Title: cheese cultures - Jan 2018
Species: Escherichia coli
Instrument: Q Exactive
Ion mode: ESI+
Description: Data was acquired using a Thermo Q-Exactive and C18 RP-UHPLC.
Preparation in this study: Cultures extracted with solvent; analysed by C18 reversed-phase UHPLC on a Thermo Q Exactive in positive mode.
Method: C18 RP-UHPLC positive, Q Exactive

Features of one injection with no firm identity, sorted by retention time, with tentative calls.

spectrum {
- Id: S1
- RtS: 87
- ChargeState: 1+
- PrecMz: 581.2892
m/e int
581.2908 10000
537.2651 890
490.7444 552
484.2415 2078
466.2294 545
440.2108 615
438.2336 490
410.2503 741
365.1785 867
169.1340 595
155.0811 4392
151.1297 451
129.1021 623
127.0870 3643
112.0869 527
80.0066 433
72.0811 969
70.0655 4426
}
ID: C24H42N6NaO9+; most likely C24H42N6O9 as [M+Na]+. No structure assigned. This ion alone may not settle the call.
Peak formulas, by exact mass: 70.0655 C4H8N+; 72.0811 C4H10N+; 112.0869 C5H10N3+; 127.0870 C6H11N2O+; 129.1021 C6H13N2O+; 155.0811 C7H11N2O2+; 169.1340 C9H17N2O+; 440.2108 C17H31N5NaO7+; 466.2294 C21H32N5O7+; 581.2908 C24H42N6NaO9+ (precursor)

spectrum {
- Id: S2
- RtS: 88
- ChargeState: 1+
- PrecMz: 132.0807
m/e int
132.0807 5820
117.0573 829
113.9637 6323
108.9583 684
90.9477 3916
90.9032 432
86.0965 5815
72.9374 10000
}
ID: Best ion formula, uncertain: C9H10N+. Much of the strong signal is not assigned to this ion.

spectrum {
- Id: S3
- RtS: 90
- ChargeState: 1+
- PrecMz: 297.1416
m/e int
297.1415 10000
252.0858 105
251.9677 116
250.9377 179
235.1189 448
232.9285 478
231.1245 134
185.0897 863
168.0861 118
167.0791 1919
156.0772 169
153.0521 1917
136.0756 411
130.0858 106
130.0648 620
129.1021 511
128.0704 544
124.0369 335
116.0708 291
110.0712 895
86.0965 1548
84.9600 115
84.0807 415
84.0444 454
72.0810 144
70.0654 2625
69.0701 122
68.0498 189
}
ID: Best ion formula, uncertain: C12H22N2NaO5+. This scan alone may not settle the call.
Ranked candidates for C12H22N2O5 [M+Na]+: 10% COC(=O)C(N)CCCN(O)C(=O)C=C(C)CCO (in silico); 90% other
Peak formulas, by exact mass: 68.0498 C4H6N+; 69.0701 C5H9+; 70.0654 C4H8N+; 72.0810 C4H10N+; 84.0444 C4H6NO+; 84.0807 C5H10N+; 86.0965 C5H12N+; 116.0708 C5H10NO2+; 124.0369 C4H7NNaO2+; 128.0704 C6H10NO2+; 129.1021 C6H13N2O+; 130.0648 C9H8N+; 130.0858 C6H12NO2+; 136.0756 C8H10NO+; 153.0521 C6H10NaO3+; 167.0791 C6H12N2NaO2+; 168.0861 C5H14NO5+; 185.0897 C6H14N2NaO3+; 297.1415 C12H22N2NaO5+ (precursor)

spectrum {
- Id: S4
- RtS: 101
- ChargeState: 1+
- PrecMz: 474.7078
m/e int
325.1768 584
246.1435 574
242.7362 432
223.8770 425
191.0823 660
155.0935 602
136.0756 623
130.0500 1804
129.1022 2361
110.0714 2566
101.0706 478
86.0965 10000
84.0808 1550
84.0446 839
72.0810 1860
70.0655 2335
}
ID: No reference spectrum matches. No confident formula. Small ions: 136.0756 C8H10NO+, 130.0500 C5H8NO3+, 129.1022 C6H13N2O+, 110.0714 C5H8N3+, 86.0965 C5H12N+, 84.0808 C5H10N+, 84.0446 C4H6NO+, 72.0810 C4H10N+, 70.0655 C4H8N+.

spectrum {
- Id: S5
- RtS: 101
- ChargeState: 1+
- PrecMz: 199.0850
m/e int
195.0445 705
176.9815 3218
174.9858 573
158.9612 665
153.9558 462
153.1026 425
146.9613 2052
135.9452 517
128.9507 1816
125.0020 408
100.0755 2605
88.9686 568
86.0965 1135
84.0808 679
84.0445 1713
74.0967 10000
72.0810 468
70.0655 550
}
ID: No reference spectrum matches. No confident formula. Small ions: 86.0965 C5H12N+, 84.0808 C5H10N+, 84.0445 C4H6NO+, 74.0967 C4H12N+, 70.0655 C4H8N+.

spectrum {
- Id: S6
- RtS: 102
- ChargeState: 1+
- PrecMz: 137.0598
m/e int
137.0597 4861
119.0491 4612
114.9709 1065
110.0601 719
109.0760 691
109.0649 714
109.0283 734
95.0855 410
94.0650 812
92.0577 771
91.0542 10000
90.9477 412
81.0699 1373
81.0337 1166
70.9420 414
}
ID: [M+H]+ of C8H8O2; best candidate, uncertain: Phenylacetic acid, O=C(O)Cc1ccccc1.
Ranked candidates for C8H8O2 [M+H]+: 66% Phenylacetic acid, O=C(O)Cc1ccccc1; 5% 2'-Hydroxyacetophenone, CC(=O)c1ccccc1O; 4% 3,4-Dihydroxystyrene, C=Cc1ccc(O)c(O)c1; 25% other
Peak formulas, by exact mass: 81.0337 C5H5O+ (loss of C3H4O); 81.0699 C6H9+ (loss of C2O2); 91.0542 C7H7+ (loss of CH2O2); 109.0283 C6H5O2+ (loss of C2H4); 109.0649 C7H9O+ (loss of CO); 119.0491 C8H7O+ (loss of H2O); 137.0597 C8H9O2+ (precursor)

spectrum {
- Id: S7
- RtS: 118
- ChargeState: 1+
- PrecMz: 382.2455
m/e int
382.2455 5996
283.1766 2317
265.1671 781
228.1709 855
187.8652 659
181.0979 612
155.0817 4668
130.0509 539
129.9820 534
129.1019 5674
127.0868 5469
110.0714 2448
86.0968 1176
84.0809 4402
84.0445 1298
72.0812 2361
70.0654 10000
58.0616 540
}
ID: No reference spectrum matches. Candidate ion formulas, none certain: C18H32N5O4+ (score 0.11, explains 88%). Small ions: 155.0817 C7H11N2O2+, 127.0868 C6H11N2O+, 110.0714 C5H8N3+, 86.0968 C5H12N+, 84.0809 C5H10N+, 84.0445 C4H6NO+, 72.0812 C4H10N+, 70.0654 C4H8N+.

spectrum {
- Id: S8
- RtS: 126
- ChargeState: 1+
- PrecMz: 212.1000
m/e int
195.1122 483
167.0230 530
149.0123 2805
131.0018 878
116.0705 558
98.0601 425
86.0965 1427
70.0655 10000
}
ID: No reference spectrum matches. No confident formula. Small ions: 116.0705 C5H10NO2+, 86.0965 C5H12N+, 70.0655 C4H8N+.
